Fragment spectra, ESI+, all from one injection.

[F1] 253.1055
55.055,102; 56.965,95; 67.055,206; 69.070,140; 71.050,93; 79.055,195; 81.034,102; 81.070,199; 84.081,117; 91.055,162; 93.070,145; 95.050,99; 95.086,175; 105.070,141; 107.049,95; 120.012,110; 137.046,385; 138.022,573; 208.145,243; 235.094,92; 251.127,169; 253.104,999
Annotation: Low-mass fragments fit 107.049 C7H7O+, 105.070 C8H9+, 95.086 C7H11+, 95.050 C6H7O+, 93.070 C7H9+, 91.055 C7H7+, 84.081 C5H10N+, 81.070 C6H9+, 81.034 C5H5O+, 79.055 C6H7+, 71.050 C4H7O+, 69.070 C5H9+, 67.055 C5H7+, 55.055 C4H7+. tR 2.2 min.

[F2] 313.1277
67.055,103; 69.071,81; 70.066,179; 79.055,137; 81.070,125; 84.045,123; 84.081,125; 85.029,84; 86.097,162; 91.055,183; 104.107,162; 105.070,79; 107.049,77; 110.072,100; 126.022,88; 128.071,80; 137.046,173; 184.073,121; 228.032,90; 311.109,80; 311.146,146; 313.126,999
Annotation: Low-mass fragments fit 110.072 C5H8N3+, 107.049 C7H7O+, 105.070 C8H9+, 104.107 C5H14NO+, 91.055 C7H7+, 86.097 C5H12N+, 85.029 C4H5O2+, 84.081 C5H10N+, 84.045 C4H6NO+, 81.070 C6H9+, 79.055 C6H7+, 70.066 C4H8N+, 69.071 C5H9+, 67.055 C5H7+. tR 2.2 min.

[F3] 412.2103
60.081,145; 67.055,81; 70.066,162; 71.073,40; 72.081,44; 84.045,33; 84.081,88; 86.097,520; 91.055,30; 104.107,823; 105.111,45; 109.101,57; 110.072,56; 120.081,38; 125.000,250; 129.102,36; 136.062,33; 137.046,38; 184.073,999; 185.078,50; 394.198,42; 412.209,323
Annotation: Tentatively the lipid LPC 9:1;O (C17H34NO8P, [M+H]+). (p = 0.74). tR 2.2 min.
Assigned peaks: 60.081 C3H10N+ | 67.055 C5H7+ | 70.066 C4H8N+ | 72.081 C4H10N+ | 84.081 C5H10N+ | 86.097 C5H12N+ | 104.107 C5H14NO+ | 109.101 C8H13+ | 125.000 C2H6O4P+ | 184.073 C5H15NO4P+ | 412.209 C17H35NO8P+ precursor

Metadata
Organism: Mus musculus
Acquired on: Q Exactive
Latitude and longitude as deposited: 35.19 N, 97.44 W
Extract: methanol-water (1:1)
Method: C8 column, positive mode, Q Exactive
Material: heart slices
Study: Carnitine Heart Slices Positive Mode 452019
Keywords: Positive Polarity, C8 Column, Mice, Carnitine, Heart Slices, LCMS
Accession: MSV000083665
